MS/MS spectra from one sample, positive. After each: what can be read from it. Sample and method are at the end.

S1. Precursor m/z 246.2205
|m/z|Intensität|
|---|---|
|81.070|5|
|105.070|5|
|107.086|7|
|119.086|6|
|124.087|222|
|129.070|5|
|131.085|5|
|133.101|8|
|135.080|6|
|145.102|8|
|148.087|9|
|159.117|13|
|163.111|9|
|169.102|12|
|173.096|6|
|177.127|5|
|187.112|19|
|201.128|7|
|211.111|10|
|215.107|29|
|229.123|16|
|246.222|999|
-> By mass alone: 159.117 C12H15+. It comes off at 8.6 min.

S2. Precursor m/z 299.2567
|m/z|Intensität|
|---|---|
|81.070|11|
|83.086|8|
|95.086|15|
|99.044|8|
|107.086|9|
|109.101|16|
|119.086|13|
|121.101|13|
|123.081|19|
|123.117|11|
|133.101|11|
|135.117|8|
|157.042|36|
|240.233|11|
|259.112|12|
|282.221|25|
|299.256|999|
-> By mass alone: 123.117 C9H15+, 109.101 C8H13+, 95.086 C7H11+, 83.086 C6H11+, 81.070 C6H9+. It comes off at 8.7 min.

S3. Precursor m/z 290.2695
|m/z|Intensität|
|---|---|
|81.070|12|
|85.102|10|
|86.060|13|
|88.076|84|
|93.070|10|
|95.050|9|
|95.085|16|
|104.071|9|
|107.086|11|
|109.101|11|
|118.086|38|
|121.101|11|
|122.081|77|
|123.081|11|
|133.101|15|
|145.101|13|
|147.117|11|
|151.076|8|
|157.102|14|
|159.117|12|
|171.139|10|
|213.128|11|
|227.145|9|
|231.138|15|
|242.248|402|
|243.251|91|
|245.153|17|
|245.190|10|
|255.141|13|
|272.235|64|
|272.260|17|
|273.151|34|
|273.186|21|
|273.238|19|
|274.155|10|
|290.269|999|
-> By mass alone: 122.081 C4H12NO3+, 118.086 C5H12NO2+, 88.076 C4H10NO+. It comes off at 8.8 min.

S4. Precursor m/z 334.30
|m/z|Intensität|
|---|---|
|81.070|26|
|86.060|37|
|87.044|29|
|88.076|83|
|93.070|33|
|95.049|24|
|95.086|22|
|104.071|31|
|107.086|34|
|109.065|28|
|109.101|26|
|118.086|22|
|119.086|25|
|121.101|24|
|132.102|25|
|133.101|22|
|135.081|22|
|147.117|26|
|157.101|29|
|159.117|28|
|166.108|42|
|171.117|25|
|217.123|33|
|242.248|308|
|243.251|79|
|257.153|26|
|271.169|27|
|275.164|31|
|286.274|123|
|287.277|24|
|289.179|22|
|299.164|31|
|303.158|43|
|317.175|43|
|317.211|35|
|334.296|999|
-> By mass alone: 133.101 C10H13+, 132.102 C6H14NO2+, 121.101 C9H13+, 119.086 C9H11+, 118.086 C5H12NO2+, 109.101 C8H13+, 107.086 C8H11+, 104.071 C4H10NO2+, 95.086 C7H11+, 93.070 C7H9+, 88.076 C4H10NO+, 87.044 C4H7O2+, 86.060 C4H8NO+, 81.070 C6H9+. It comes off at 8.8 min.

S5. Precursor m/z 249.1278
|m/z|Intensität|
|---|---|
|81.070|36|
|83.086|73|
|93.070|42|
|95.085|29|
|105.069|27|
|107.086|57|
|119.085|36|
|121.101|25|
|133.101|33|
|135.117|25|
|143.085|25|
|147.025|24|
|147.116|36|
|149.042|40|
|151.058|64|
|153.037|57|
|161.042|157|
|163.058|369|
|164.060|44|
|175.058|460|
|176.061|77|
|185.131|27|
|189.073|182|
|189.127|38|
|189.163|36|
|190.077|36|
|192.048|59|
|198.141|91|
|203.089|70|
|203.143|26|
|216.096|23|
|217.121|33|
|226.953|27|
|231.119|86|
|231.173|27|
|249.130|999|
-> By mass alone: 143.085 C11H11+, 105.069 C8H9+, 95.085 C7H11+, 83.086 C6H11+, 81.070 C6H9+. It comes off at 8.9 min.

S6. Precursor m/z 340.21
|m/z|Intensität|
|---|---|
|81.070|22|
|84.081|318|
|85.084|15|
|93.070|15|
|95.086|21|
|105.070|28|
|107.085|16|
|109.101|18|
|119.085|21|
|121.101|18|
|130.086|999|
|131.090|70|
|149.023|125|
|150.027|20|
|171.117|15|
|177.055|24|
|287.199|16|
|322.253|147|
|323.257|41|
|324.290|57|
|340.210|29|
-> By mass alone: 84.081 C5H10N+. It comes off at 8.9 min.

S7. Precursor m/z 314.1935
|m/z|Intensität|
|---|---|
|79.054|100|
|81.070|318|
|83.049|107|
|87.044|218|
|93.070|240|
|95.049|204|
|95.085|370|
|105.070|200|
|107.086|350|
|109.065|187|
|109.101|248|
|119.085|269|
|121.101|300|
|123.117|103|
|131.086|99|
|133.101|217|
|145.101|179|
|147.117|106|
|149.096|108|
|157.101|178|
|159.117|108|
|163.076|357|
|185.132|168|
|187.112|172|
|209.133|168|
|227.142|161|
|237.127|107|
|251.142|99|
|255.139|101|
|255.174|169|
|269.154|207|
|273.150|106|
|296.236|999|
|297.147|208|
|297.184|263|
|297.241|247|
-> By mass alone: 159.117 C12H15+, 157.101 C12H13+, 147.117 C11H15+, 145.101 C11H13+, 133.101 C10H13+, 131.086 C10H11+, 123.117 C9H15+, 121.101 C9H13+, 119.085 C9H11+, 109.101 C8H13+, 107.086 C8H11+, 105.070 C8H9+, 95.085 C7H11+, 93.070 C7H9+, 87.044 C4H7O2+, 81.070 C6H9+, 79.054 C6H7+. It comes off at 9.0 min.

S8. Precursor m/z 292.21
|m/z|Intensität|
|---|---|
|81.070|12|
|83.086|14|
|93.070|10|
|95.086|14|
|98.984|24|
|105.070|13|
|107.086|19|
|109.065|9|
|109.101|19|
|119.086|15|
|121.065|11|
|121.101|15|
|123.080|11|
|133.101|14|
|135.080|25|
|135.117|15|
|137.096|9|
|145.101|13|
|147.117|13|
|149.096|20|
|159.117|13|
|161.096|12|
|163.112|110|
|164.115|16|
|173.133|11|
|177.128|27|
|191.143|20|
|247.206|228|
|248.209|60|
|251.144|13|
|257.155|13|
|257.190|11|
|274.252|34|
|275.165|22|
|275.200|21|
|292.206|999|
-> By mass alone: 159.117 C12H15+, 147.117 C11H15+, 145.101 C11H13+, 135.117 C10H15+, 133.101 C10H13+, 121.101 C9H13+, 119.086 C9H11+, 109.101 C8H13+, 107.086 C8H11+, 105.070 C8H9+, 95.086 C7H11+, 83.086 C6H11+, 81.070 C6H9+. It comes off at 9.2 min.

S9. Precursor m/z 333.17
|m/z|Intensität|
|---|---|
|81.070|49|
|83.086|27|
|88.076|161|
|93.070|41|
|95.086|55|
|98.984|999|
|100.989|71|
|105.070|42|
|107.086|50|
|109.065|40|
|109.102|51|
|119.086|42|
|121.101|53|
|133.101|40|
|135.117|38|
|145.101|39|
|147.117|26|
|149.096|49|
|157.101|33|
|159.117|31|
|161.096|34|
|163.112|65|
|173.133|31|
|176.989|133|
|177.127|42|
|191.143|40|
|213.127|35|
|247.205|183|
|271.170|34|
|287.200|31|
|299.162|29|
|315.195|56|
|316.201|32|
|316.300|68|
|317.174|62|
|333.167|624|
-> By mass alone: 163.112 C11H15O+, 121.101 C9H13+, 109.102 C8H13+, 107.086 C8H11+, 95.086 C7H11+, 88.076 C4H10NO+. It comes off at 9.2 min.

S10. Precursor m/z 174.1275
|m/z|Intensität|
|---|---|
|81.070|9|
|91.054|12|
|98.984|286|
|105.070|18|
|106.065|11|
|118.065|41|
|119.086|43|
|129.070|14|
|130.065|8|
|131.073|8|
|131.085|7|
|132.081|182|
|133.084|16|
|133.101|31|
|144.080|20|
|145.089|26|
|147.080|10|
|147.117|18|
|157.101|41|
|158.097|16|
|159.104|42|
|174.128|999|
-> By mass alone: 158.097 C11H12N+, 157.101 C12H13+, 147.117 C11H15+, 144.080 C10H10N+, 133.101 C10H13+, 132.081 C9H10N+, 119.086 C9H11+, 118.065 C8H8N+, 105.070 C8H9+. It comes off at 9.2 min.

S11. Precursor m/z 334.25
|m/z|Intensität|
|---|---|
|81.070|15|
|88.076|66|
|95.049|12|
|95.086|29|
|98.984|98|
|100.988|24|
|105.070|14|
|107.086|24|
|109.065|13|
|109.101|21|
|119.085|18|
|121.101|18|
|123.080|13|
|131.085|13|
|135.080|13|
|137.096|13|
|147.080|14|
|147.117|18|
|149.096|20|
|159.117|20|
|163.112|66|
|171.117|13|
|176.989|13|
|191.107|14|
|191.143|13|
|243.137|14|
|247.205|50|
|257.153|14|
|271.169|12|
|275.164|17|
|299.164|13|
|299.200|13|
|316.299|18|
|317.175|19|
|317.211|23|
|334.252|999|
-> By mass alone: 171.117 C13H15+, 159.117 C12H15+, 147.117 C11H15+, 131.085 C10H11+, 121.101 C9H13+, 119.085 C9H11+, 109.101 C8H13+, 107.086 C8H11+, 105.070 C8H9+, 95.086 C7H11+, 88.076 C4H10NO+, 81.070 C6H9+. It comes off at 9.3 min.

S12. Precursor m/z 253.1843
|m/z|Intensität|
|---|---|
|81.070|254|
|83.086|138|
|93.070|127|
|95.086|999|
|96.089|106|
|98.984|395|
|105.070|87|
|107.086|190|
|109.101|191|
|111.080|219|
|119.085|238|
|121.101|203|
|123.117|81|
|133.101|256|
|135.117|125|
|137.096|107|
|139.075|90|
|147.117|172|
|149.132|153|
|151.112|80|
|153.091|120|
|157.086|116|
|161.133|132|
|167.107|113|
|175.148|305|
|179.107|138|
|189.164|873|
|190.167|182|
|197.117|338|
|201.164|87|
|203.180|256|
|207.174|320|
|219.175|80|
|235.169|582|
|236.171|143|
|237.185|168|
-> No annotation. It comes off at 9.4 min.

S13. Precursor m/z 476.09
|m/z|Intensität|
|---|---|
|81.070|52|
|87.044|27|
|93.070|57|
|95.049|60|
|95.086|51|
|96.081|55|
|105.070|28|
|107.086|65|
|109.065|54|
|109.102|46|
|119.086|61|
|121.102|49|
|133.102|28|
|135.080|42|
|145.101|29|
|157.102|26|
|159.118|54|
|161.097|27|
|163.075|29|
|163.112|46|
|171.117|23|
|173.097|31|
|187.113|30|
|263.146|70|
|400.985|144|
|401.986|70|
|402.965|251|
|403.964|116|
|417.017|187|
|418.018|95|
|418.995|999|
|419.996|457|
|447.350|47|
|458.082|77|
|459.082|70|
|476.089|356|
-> By mass alone: 159.118 C12H15+, 119.086 C9H11+, 109.065 C7H9O+, 107.086 C8H11+, 96.081 C6H10N+, 95.086 C7H11+, 95.049 C6H7O+, 93.070 C7H9+, 81.070 C6H9+. It comes off at 9.5 min.

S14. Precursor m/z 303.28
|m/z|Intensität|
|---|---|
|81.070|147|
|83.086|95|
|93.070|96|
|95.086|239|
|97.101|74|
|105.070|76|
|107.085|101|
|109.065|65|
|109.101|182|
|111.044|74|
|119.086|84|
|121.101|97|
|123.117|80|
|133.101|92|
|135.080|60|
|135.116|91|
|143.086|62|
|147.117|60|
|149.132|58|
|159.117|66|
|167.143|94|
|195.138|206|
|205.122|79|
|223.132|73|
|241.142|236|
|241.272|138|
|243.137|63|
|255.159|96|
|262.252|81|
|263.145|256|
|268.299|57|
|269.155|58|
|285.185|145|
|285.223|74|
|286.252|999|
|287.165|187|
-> By mass alone: 159.117 C12H15+, 149.132 C11H17+, 147.117 C11H15+, 135.116 C10H15+, 133.101 C10H13+, 123.117 C9H15+, 121.101 C9H13+, 119.086 C9H11+, 109.101 C8H13+, 107.085 C8H11+, 105.070 C8H9+, 97.101 C7H13+, 95.086 C7H11+, 93.070 C7H9+, 83.086 C6H11+, 81.070 C6H9+. It comes off at 9.7 min.

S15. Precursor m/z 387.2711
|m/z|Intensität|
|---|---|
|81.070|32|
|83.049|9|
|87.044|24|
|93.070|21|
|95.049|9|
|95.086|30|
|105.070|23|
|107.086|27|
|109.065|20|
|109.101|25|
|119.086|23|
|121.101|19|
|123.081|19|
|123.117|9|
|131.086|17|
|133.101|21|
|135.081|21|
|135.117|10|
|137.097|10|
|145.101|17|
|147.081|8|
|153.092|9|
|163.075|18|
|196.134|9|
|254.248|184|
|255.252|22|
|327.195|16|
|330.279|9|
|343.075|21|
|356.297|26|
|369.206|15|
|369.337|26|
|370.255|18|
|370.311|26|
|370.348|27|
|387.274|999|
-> By mass alone: 145.101 C11H13+, 137.097 C9H13O+, 135.117 C10H15+, 133.101 C10H13+, 131.086 C10H11+, 123.117 C9H15+, 121.101 C9H13+, 119.086 C9H11+, 109.101 C8H13+, 109.065 C7H9O+, 107.086 C8H11+, 105.070 C8H9+, 95.086 C7H11+, 93.070 C7H9+, 87.044 C4H7O2+, 81.070 C6H9+. It comes off at 9.7 min.

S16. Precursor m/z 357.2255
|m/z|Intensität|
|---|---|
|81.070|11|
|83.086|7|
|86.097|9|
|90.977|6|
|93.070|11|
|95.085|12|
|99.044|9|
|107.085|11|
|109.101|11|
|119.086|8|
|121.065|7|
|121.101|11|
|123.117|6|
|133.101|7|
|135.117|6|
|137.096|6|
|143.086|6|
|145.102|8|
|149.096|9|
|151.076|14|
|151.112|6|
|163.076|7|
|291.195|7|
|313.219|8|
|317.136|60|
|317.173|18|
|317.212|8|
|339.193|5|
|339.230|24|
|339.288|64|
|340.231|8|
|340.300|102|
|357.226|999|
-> By mass alone: 151.112 C10H15O+, 149.096 C10H13O+, 145.102 C11H13+, 143.086 C11H11+, 135.117 C10H15+, 133.101 C10H13+, 123.117 C9H15+, 121.101 C9H13+, 121.065 C8H9O+, 119.086 C9H11+, 109.101 C8H13+, 107.085 C8H11+, 95.085 C7H11+, 93.070 C7H9+, 86.097 C5H12N+, 83.086 C6H11+, 81.070 C6H9+. It comes off at 9.7 min.

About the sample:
Source given for the study: environmental samples
Acquired on: Q Exactive
Preparation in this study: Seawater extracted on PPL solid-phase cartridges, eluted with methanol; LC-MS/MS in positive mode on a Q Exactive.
Method: positive mode
Extract: PPL solid-phase extraction
Material: seawater dissolved organic matter
Data set: Marine DOM Hawaii K-Bay Survey
Tags: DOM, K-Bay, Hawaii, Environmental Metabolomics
